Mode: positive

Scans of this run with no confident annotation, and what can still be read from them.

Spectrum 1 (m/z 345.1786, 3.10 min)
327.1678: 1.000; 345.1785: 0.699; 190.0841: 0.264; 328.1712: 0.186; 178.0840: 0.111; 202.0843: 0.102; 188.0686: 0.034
Best ion formula, uncertain: C17H26N2NaO4+. This scan alone may not settle the call. (p = 0.70).
Assigned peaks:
178.0840 C8H13NNaO2+
190.0841 C9H13NNaO2+
202.0843 C10H13NNaO2+
327.1678 C17H24N2NaO3+ loss of H2O
345.1785 C17H26N2NaO4+ precursor

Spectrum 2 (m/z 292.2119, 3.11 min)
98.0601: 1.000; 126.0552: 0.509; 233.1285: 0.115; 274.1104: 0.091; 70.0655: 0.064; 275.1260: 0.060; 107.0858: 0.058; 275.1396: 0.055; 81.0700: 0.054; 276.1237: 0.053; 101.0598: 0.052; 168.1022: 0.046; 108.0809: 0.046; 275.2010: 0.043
C14H30NO5+; most likely C14H29NO5 as [M+H]+. No structure assigned. (p = 0.70).
Assigned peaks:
70.0655 C4H8N+
81.0700 C6H9+
98.0601 C5H8NO+
101.0598 C5H9O2+
107.0858 C8H11+
108.0809 C7H10N+
126.0552 C6H8NO2+
Possible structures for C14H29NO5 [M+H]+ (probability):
CCCCCCCCOC1OC(CO)C(O)C(N)C1O: 0.06
2-(aminomethyl)-6-octoxyoxane-3,4,5-triol, CCCCCCCCOC1OC(CN)C(O)C(O)C1O: 0.04
other: 0.90

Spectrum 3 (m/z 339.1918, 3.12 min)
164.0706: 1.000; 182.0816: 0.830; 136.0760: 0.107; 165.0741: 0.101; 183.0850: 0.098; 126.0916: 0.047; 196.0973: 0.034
Best ion formula, uncertain: C17H27N2O5+. Another ion of the same compound would help confirm this. (p = 0.61).
Assigned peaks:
126.0916 C7H12NO+
136.0760 C8H10NO+
164.0706 C9H10NO2+
182.0816 C9H12NO3+
